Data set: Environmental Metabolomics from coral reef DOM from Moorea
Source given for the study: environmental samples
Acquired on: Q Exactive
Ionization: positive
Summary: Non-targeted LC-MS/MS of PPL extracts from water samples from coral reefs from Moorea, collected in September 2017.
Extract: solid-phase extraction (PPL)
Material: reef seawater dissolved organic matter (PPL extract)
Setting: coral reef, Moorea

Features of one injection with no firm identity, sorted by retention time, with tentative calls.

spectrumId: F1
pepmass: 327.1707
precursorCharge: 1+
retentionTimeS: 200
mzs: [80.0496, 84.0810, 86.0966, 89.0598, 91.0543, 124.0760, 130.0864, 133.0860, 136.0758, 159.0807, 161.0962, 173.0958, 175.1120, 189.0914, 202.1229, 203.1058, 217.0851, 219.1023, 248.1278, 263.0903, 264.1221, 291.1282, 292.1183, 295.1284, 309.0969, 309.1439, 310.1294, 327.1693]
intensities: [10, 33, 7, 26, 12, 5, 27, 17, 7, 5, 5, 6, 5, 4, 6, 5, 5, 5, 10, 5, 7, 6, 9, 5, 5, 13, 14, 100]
Fragments with one fitting formula: 130.0864 C6H12NO2+, 89.0598 C4H9O2+, 84.0810 C5H10N+. Often a marker: 89.0598 (polyethylene glycol unit), 84.0810 (lysine or pipecolate immonium); isomers are possible.

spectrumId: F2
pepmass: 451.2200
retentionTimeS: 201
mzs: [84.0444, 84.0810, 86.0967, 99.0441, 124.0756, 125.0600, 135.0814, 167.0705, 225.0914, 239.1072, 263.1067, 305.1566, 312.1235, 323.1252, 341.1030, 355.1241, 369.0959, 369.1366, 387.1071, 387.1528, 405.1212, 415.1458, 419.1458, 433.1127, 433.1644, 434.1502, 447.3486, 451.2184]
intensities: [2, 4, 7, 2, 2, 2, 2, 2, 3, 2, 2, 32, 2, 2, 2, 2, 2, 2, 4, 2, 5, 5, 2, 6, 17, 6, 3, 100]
Fragments with one fitting formula: 167.0705 C9H11O3+, 86.0967 C5H12N+, 84.0810 C5H10N+. Often a marker: 86.0967 (leucine or isoleucine immonium); isomers are possible.

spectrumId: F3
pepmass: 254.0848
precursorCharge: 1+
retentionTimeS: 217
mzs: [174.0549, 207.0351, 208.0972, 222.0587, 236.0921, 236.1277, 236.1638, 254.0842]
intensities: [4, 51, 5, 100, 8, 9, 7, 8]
Ranked ion formulas (unconfirmed): C12H16NO3S+ (score 0.52, explains 63%). The first would be C12H15NO3S as [M+H]+. Losses from the precursor: CH4O to 222.0587.

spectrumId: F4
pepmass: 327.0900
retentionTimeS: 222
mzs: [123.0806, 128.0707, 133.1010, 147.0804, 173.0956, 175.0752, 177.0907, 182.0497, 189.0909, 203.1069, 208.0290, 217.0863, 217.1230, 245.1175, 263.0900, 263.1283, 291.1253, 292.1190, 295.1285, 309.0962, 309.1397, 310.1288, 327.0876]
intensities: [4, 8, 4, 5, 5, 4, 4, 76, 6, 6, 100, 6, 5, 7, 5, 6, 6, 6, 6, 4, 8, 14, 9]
Likely calcium adduct ion: CaC17H19O4+.

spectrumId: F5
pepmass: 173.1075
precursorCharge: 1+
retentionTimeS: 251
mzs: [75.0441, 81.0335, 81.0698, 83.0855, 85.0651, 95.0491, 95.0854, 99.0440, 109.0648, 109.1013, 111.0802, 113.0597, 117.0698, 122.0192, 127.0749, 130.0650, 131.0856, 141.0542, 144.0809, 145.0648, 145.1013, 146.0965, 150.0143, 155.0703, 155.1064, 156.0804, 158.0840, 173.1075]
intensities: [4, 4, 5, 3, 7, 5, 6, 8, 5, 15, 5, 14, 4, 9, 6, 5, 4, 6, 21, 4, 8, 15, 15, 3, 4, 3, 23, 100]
The ion is C11H13N2+.

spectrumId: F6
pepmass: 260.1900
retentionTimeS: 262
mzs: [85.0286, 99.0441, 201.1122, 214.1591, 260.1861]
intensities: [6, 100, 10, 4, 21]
No annotation.

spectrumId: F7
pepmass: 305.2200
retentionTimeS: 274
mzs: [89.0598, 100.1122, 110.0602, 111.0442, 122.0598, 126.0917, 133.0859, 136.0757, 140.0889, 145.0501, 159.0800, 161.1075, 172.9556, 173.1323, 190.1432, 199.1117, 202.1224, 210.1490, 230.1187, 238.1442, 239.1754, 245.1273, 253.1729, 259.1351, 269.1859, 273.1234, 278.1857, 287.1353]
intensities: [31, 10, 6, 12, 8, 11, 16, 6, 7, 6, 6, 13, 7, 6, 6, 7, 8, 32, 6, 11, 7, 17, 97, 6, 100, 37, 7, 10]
Fragments with one fitting formula: 126.0917 C7H12NO+, 111.0442 C6H7O2+, 89.0598 C4H9O2+. Often a marker: 89.0598 (polyethylene glycol unit); isomers are possible.

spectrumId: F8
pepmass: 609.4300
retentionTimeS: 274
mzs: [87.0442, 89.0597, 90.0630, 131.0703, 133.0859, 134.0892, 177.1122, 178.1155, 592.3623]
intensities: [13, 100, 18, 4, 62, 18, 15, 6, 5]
Fragments with one fitting formula: 133.0859 C6H13O3+, 89.0597 C4H9O2+, 87.0442 C4H7O2+. Often a marker: 133.0859 (polyethylene glycol unit), 89.0597 (polyethylene glycol unit); isomers are possible.

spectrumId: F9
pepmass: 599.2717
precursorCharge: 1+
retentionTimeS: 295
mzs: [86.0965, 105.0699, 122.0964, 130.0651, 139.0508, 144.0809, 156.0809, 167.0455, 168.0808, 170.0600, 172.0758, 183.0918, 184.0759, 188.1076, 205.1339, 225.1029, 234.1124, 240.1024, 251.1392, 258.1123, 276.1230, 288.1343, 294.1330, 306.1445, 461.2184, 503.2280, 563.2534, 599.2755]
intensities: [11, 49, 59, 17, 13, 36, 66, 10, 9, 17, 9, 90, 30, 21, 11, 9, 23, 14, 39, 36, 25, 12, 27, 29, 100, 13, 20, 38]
Ranked ion formulas (unconfirmed): C30H39N4O9+ (score 0.12, explains 96%). Fragments with one fitting formula: 156.0809 C11H10N+, 122.0964 C8H12N+, 105.0699 C8H9+.

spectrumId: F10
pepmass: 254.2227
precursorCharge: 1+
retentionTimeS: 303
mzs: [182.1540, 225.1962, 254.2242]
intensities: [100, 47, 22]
Ranked ion formulas (unconfirmed): C14H28N3O+ (score 0.84, explains 100%). The first would be C14H27N3O as [M+H]+.

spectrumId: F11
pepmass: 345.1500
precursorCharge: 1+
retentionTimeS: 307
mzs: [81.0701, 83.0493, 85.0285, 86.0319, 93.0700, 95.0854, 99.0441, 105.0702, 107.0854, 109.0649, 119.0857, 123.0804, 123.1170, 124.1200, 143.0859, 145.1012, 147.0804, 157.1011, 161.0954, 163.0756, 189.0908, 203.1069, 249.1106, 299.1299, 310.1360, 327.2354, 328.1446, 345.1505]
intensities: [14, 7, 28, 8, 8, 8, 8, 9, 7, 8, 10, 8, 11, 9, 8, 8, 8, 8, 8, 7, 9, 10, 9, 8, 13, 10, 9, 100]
Fragments with one fitting formula: 123.1170 C9H15+, 85.0285 C4H5O2+, 81.0701 C6H9+.

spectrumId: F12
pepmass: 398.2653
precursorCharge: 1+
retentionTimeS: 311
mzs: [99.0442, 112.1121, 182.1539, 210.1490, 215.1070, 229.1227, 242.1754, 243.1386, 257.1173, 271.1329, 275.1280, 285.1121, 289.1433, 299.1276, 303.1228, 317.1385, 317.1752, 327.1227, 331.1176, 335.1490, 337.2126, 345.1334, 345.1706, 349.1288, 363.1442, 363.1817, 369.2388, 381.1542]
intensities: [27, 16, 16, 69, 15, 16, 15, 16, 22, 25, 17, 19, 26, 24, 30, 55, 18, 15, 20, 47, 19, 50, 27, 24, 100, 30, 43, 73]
Fragments with one fitting formula: 112.1121 C7H14N+, 99.0442 C5H7O2+.

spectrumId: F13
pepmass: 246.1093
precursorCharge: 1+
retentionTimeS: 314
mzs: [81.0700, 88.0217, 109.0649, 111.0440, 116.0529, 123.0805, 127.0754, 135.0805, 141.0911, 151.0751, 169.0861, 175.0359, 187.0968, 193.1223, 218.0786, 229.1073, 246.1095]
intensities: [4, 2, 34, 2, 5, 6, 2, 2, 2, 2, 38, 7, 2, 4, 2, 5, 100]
Fragments with one fitting formula: 169.0861 C9H13O3+, 123.0805 C8H11O+, 109.0649 C7H9O+.

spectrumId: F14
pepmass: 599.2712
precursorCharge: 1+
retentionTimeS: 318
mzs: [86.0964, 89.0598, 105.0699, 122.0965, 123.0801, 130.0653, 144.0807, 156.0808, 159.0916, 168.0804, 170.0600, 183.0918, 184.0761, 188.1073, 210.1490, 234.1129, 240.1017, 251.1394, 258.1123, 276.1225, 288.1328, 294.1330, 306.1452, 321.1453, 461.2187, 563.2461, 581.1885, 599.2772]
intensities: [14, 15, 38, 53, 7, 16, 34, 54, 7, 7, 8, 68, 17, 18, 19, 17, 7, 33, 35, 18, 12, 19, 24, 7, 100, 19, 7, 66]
Ranked ion formulas (unconfirmed): C30H39N4O9+ (score 0.15, explains 93%). Fragments with one fitting formula: 156.0808 C11H10N+, 122.0965 C8H12N+, 105.0699 C8H9+.

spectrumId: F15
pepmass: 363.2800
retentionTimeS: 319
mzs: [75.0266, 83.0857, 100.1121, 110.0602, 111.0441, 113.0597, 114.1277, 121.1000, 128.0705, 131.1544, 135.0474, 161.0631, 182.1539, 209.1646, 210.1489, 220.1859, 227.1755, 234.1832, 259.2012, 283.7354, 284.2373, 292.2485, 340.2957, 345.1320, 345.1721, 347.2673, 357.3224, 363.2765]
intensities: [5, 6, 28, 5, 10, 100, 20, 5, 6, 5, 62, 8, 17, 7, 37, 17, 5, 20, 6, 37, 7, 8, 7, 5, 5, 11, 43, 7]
Fragments with one fitting formula: 114.1277 C7H16N+, 113.0597 C6H9O2+, 100.1121 C6H14N+.

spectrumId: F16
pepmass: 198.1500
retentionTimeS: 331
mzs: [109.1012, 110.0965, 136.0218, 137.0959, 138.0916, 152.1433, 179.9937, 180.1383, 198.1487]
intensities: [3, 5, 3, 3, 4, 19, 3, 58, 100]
Losses from the precursor: H2O to 180.1383, CH2O2 to 152.1433. Fragments with one fitting formula: 152.1433 C10H18N+, 138.0916 C8H12NO+, 110.0965 C7H12N+.

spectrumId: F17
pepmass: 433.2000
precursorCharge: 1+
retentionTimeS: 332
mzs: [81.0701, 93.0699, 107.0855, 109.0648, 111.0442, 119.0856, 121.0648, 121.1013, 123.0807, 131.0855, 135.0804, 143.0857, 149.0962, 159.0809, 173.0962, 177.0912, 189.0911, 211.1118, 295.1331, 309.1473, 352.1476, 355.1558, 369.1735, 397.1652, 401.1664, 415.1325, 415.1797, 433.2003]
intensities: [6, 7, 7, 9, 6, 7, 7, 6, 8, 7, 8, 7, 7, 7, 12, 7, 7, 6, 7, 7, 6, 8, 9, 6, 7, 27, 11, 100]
Fragments with one fitting formula: 135.0804 C9H11O+, 123.0807 C8H11O+, 109.0648 C7H9O+.

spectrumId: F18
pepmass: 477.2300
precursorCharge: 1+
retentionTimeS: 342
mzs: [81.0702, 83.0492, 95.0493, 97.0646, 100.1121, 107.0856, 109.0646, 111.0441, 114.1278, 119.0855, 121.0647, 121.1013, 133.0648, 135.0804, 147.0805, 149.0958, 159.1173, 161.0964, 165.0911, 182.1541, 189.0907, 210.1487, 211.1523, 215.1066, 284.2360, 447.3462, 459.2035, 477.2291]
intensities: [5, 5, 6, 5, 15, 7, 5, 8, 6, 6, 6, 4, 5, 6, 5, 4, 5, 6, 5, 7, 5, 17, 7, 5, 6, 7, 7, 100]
Ion C20H38NaO11+, likely [M+Na]+ of C20H38O11; structure open. This ion alone may not settle the call.

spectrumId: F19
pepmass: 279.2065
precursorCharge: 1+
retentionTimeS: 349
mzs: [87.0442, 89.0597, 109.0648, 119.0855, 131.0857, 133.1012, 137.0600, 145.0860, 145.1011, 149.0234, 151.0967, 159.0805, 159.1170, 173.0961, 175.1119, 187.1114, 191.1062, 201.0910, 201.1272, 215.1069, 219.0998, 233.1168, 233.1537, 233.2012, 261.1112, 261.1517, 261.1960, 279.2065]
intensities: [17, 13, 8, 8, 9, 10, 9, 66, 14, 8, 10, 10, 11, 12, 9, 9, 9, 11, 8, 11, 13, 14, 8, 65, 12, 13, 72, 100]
Ion C16H27N2O2+, likely [M+H]+ of C16H26N2O2; structure open.
